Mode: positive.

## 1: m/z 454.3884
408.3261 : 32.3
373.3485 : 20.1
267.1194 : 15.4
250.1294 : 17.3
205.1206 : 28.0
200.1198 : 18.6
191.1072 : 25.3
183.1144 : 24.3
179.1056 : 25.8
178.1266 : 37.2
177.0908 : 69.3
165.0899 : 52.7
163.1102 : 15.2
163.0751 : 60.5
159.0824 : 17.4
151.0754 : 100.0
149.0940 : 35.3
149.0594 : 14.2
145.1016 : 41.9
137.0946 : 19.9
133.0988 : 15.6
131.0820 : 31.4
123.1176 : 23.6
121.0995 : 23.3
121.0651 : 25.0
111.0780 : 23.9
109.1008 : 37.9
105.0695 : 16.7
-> Ion formula probably C27H52NO4+. RT = 15.7 min.
Peak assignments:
  105.0695 = C8H9+
  109.1008 = C8H13+
  121.0651 = C8H9O+
  137.0946 = C9H13O+
  149.0594 = C9H9O2+
  151.0754 = C9H11O2+
  163.0751 = C10H11O2+
  163.1102 = C11H15O+
  165.0899 = C10H13O2+
  177.0908 = C11H13O2+
  179.1056 = C11H15O2+
  205.1206 = C13H17O2+

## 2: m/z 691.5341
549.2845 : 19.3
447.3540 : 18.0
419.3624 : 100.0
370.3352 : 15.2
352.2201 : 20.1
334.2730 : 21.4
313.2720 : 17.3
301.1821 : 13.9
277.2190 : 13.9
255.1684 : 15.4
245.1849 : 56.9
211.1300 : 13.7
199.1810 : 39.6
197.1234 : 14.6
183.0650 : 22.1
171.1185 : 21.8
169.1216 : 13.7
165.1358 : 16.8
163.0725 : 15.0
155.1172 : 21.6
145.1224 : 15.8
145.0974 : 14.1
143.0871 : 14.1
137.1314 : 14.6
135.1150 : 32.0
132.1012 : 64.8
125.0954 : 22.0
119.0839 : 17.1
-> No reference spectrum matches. Formula: undetermined. By mass alone: 169.1216 C10H17O2+, 155.1172 C8H15N2O+, 137.1314 C10H17+, 132.1012 C6H14NO2+, 125.0954 C8H13O+. RT = 15.7 min

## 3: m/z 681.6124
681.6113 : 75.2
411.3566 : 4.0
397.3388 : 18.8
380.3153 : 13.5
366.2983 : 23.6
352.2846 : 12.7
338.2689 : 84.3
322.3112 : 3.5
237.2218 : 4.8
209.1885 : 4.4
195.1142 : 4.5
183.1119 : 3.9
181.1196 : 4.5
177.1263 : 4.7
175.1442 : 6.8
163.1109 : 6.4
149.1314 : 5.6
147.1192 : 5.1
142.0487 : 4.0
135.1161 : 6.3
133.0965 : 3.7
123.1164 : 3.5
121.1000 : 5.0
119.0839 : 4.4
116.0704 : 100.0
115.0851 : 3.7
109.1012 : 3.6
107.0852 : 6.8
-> Likely formula C41H77NO5 ([M+NH4]+, ion C41H81N2O5+). RT = 15.7 min.
Peak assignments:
  107.0852 = C8H11+
  116.0704 = C5H10NO2+
  135.1161 = C10H15+
  142.0487 = C6H8NO3+
  149.1314 = C11H17+
  163.1109 = C11H15O+
  175.1442 = C8H19N2O2+
  177.1263 = C12H17O+
  209.1885 = C14H25O+
  338.2689 = C23H34N2+•
  352.2846 = C24H36N2+•
  366.2983 = C22H40NO3+
  380.3153 = C23H42NO3+
  411.3566 = C24H47N2O3+
  681.6113 = precursor

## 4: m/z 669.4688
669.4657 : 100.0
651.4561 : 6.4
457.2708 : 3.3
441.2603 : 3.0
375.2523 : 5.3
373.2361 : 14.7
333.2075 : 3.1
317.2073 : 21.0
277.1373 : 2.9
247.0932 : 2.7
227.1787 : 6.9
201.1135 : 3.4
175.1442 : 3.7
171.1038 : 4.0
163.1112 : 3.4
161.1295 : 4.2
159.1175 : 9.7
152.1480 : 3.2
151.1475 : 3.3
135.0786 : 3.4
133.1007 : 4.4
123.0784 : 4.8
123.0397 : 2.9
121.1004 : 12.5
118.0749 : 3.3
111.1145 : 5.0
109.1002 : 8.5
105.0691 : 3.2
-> Ion formula probably C39H66NaO7+. RT = 15.8 min.
Peak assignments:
  105.0691 = C8H9+
  109.1002 = C8H13+
  123.0784 = C6H12NaO+
  151.1475 = C11H19+
  163.1112 = C11H15O+
  227.1787 = C17H23+
  247.0932 = C12H16NaO4+
  317.2073 = C18H30NaO3+
  373.2361 = C23H33O4+
  375.2523 = C23H35O4+
  441.2603 = C25H38NaO5+
  651.4561 = C39H64NaO6+ (loss of H2O)
  669.4657 = precursor

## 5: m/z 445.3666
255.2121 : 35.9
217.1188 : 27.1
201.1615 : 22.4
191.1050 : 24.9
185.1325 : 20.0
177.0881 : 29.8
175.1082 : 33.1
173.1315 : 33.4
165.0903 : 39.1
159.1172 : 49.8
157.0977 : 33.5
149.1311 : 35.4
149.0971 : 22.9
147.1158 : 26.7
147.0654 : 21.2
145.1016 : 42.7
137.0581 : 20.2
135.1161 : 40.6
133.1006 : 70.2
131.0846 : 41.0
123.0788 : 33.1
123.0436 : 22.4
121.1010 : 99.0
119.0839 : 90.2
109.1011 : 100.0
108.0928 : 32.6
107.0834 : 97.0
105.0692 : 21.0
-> Ion formula probably C29H49O3+. RT = 15.8 min.
Peak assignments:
  105.0692 = C8H9+
  109.1011 = C8H13+
  119.0839 = C9H11+
  123.0436 = C7H7O2+
  123.0788 = C8H11O+
  131.0846 = C10H11+
  135.1161 = C10H15+
  137.0581 = C8H9O2+
  147.1158 = C11H15+
  149.1311 = C11H17+
  165.0903 = C10H13O2+
  173.1315 = C13H17+
  185.1325 = C14H17+
  191.1050 = C12H15O2+

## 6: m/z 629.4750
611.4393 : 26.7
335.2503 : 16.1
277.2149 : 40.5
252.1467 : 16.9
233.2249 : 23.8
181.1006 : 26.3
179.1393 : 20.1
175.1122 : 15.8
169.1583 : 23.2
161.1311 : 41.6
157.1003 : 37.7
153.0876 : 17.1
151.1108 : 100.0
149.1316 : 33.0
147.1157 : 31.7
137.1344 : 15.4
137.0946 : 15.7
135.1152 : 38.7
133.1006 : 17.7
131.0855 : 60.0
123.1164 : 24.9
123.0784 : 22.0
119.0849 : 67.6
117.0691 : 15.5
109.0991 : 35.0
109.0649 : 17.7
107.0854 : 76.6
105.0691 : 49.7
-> Ion formula probably C39H65O6+. RT = 15.8 min.
Peak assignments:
  105.0691 = C8H9+
  107.0854 = C8H11+
  109.0649 = C7H9O+
  117.0691 = C9H9+
  119.0849 = C9H11+
  123.1164 = C9H15+
  131.0855 = C10H11+
  135.1152 = C10H15+
  137.0946 = C9H13O+
  147.1157 = C11H15+
  149.1316 = C11H17+
  151.1108 = C10H15O+
  157.1003 = C12H13+
  161.1311 = C12H17+
  169.1583 = C11H21O+
  181.1006 = C14H13+
  233.2249 = C17H29+
  277.2149 = C18H29O2+

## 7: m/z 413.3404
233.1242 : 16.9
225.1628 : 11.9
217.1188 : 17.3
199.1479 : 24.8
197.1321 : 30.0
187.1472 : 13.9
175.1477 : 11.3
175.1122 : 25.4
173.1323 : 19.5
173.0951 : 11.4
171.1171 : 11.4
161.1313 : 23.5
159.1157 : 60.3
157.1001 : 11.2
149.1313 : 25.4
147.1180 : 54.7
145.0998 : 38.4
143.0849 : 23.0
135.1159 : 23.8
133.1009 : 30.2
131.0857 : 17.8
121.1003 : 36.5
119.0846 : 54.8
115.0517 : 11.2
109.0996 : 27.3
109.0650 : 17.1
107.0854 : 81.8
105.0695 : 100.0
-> Likely formula C28H44O2 ([M+H]+, ion C28H45O2+). RT = 15.9 min.
Peak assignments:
  105.0695 = C8H9+
  107.0854 = C8H11+
  109.0650 = C7H9O+
  119.0846 = C9H11+
  131.0857 = C10H11+
  135.1159 = C10H15+
  143.0849 = C11H11+
  145.0998 = C11H13+
  149.1313 = C11H17+
  157.1001 = C12H13+
  159.1157 = C12H15+
  161.1313 = C12H17+
  173.0951 = C12H13O+
  173.1323 = C13H17+
  175.1477 = C13H19+
  187.1472 = C14H19+
  197.1321 = C15H17+
  199.1479 = C15H19+
  225.1628 = C17H21+ (loss of C11H24O2)

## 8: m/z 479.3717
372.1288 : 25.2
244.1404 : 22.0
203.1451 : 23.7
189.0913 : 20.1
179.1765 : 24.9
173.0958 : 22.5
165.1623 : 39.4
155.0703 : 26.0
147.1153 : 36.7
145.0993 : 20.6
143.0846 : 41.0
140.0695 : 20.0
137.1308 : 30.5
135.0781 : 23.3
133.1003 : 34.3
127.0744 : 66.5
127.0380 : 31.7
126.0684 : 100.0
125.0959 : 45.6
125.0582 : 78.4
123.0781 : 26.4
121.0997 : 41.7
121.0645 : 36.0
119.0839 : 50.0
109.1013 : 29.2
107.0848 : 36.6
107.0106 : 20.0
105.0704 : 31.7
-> Ion formula probably C29H51O5+. RT = 15.9 min.
Peak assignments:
  107.0848 = C8H11+
  109.1013 = C8H13+
  121.0645 = C8H9O+
  125.0582 = C7H9O2+
  125.0959 = C8H13O+
  127.0380 = C6H7O3+
  127.0744 = C7H11O2+
  137.1308 = C10H17+
  143.0846 = C11H11+
  147.1153 = C11H15+
  155.0703 = C8H11O3+
  165.1623 = C12H21+
  173.0958 = C12H13O+

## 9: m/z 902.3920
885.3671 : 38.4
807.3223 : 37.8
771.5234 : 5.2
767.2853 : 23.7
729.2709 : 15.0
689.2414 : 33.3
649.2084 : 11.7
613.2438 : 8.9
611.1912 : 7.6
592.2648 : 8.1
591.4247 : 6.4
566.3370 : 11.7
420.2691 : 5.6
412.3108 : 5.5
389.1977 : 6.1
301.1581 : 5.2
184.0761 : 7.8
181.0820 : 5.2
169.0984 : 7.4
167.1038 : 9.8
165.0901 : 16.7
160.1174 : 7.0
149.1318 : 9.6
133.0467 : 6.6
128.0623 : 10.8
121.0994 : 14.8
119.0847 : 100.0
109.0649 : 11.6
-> Ion formula probably C53H62NO8P2+. This ion alone may not settle the call. RT = 15.9 min.
Peak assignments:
  109.0649 = C7H9O+
  119.0847 = C9H11+
  149.1318 = C11H17+
  165.0901 = C10H13O2+
  169.0984 = C6H18O3P+
  301.1581 = C22H21O+
  389.1977 = C19H35O4P2+
  611.1912 = C32H37O8P2+
  613.2438 = C33H43O7P2+
  729.2709 = C41H47O8P2+ (loss of C12H15N)
  767.2853 = C44H49O8P2+ (loss of C9H13N)
  807.3223 = C50H51NO5P2+•

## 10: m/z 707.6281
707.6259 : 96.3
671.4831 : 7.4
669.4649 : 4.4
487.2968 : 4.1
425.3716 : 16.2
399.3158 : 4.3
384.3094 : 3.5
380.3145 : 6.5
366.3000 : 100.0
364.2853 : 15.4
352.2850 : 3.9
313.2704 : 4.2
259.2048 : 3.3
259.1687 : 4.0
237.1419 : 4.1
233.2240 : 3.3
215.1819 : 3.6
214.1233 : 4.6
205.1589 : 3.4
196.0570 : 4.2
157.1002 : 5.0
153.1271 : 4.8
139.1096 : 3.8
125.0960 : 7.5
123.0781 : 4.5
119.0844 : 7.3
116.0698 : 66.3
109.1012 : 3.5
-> Ion formula probably C43H83N2O5+. RT = 15.9 min.
Peak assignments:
  116.0698 = C5H10NO2+
  119.0844 = C9H11+
  125.0960 = C8H13O+
  153.1271 = C10H17O+
  157.1002 = C12H13+
  259.1687 = C17H23O2+
  364.2853 = C25H36N2+•
  366.3000 = C25H38N2+•
  380.3145 = C23H42NO3+
  425.3716 = C25H49N2O3+
  707.6259 = precursor

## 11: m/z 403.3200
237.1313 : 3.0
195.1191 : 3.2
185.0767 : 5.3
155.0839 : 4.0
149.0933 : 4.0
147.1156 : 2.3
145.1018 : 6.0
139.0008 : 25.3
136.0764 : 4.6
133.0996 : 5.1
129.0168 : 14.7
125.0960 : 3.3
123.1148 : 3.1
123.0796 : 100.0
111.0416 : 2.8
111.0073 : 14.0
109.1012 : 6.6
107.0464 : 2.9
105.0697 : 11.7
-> Ion formula probably C26H43O3+. RT = 15.9 min.
Peak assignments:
  105.0697 = C8H9+
  109.1012 = C8H13+
  111.0073 = C5H3O3+
  123.0796 = C8H11O+
  155.0839 = C12H11+

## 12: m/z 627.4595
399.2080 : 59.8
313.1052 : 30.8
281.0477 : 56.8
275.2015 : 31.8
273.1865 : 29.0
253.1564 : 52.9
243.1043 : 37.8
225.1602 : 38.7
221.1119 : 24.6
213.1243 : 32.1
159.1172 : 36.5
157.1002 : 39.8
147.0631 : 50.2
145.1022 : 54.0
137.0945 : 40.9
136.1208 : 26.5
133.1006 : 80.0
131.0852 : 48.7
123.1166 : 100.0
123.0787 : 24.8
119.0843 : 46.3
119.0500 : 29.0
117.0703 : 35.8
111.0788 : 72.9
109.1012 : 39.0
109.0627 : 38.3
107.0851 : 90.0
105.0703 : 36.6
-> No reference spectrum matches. Formula: undetermined. By mass alone: 157.1002 C12H13+, 131.0852 C10H11+, 123.1166 C9H15+, 109.1012 C8H13+, 107.0851 C8H11+. RT = 15.9 min

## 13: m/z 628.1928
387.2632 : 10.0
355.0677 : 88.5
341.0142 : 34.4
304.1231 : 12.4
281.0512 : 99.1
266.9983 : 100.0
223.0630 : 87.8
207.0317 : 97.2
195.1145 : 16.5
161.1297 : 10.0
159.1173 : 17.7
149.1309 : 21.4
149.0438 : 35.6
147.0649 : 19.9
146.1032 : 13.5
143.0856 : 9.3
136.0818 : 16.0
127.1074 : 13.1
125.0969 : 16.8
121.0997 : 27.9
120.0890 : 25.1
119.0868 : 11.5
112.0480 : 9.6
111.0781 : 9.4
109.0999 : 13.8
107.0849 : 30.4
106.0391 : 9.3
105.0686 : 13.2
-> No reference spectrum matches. Formula: undetermined. By mass alone: 149.0438 C5H9O5+, 107.0849 C8H11+, 106.0391 C5H4N3+. RT = 16.0 min

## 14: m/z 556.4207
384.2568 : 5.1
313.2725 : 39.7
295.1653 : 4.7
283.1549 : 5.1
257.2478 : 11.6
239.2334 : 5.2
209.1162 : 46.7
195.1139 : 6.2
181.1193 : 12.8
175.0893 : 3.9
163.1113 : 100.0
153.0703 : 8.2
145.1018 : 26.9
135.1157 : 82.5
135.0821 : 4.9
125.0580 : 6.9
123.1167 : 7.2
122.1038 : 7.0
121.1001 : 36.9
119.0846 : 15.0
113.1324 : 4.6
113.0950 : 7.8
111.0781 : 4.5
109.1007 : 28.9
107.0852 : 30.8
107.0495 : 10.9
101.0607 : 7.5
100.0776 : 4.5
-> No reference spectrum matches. Formula: undetermined. By mass alone: 163.1113 C11H15O+, 135.1157 C10H15+, 123.1167 C9H15+, 119.0846 C9H11+, 109.1007 C8H13+, 107.0852 C8H11+. RT = 16.0 min

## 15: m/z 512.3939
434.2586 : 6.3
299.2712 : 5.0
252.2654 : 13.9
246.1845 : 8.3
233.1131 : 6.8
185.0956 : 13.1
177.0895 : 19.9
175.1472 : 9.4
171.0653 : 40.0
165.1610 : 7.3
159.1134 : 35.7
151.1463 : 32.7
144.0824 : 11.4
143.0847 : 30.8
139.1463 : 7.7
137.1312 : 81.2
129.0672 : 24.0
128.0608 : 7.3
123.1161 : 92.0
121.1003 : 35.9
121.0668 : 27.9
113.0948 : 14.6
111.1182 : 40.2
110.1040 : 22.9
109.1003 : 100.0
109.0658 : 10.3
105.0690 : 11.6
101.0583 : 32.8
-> Ion formula probably C29H54NO6+. RT = 16.0 min.
Peak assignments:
  101.0583 = C5H9O2+
  105.0690 = C8H9+
  109.1003 = C8H13+
  113.0948 = C7H13O+
  123.1161 = C9H15+
  137.1312 = C10H17+
  143.0847 = C11H11+
  171.0653 = C8H11O4+
  175.1472 = C13H19+
  177.0895 = C11H13O2+
  185.0956 = C13H13O+
  246.1845 = C16H24NO+

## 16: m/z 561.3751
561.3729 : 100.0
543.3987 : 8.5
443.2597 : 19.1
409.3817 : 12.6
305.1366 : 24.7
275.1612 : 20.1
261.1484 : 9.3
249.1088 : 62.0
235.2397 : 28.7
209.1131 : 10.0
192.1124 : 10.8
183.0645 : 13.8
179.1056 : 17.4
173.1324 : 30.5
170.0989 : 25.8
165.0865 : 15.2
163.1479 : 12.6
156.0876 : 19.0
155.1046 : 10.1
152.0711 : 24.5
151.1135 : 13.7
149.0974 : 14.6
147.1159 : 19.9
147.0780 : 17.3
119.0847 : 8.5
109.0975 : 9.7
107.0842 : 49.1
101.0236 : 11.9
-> Ion formula probably C31H54NaO7+. RT = 16.0 min.
Peak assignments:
  101.0236 = C4H5O3+
  107.0842 = C8H11+
  119.0847 = C9H11+
  147.0780 = C8H12NaO+
  147.1159 = C11H15+
  163.1479 = C12H19+
  173.1324 = C13H17+
  179.1056 = C11H15O2+
  183.0645 = C9H11O4+
  209.1131 = C10H18NaO3+
  249.1088 = C12H18NaO4+
  275.1612 = C15H24NaO3+
  305.1366 = C17H21O5+
  409.3817 = C30H49+ (loss of CH5NaO7)
  561.3729 = precursor

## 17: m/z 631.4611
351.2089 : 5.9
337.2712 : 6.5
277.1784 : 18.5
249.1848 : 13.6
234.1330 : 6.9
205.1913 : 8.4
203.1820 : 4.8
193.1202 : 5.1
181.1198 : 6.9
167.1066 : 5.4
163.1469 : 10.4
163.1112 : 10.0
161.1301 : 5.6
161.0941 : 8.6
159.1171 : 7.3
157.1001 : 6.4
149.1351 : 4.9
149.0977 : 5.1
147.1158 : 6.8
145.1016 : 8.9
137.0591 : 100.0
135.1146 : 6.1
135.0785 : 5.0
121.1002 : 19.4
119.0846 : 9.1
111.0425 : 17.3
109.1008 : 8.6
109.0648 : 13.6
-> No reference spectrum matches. Formula: undetermined. By mass alone: 163.1469 C12H19+, 163.1112 C11H15O+, 157.1001 C12H13+, 147.1158 C11H15+, 137.0591 C8H9O2+, 119.0846 C9H11+, 109.1008 C8H13+, 109.0648 C7H9O+. RT = 16.0 min

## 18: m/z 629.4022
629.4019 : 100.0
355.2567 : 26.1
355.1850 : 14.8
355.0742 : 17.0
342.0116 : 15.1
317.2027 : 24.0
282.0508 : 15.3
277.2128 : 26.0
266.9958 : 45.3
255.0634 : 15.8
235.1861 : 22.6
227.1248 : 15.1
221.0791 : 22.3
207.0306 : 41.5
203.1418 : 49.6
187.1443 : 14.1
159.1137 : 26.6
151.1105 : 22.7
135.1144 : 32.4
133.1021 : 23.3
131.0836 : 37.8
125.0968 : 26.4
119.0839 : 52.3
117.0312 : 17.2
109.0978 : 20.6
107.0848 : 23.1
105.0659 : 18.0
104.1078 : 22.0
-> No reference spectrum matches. Formula: undetermined. By mass alone: 107.0848 C8H11+, 105.0659 C3H9N2O2+. RT = 16.0 min

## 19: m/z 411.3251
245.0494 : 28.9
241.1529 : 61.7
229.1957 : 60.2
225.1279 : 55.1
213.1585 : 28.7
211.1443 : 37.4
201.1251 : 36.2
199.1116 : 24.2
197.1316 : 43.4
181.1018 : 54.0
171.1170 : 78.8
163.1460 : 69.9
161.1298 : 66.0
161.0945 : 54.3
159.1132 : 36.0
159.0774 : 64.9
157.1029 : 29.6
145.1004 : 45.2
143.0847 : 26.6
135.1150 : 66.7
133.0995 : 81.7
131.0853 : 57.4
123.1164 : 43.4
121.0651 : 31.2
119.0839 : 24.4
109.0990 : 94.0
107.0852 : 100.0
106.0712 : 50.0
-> Ion formula probably C28H43O2+. Much of the strong signal is not assigned to this ion. RT = 16.0 min

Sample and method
Organism: Oldenlandia diffusa
MS platform: 6545 Q-TOF LC/MS
Preparation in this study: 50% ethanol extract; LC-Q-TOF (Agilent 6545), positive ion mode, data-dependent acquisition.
Material: herbal medicine (traditional Chinese medicine) extract
Extract: 50% ethanol
Study: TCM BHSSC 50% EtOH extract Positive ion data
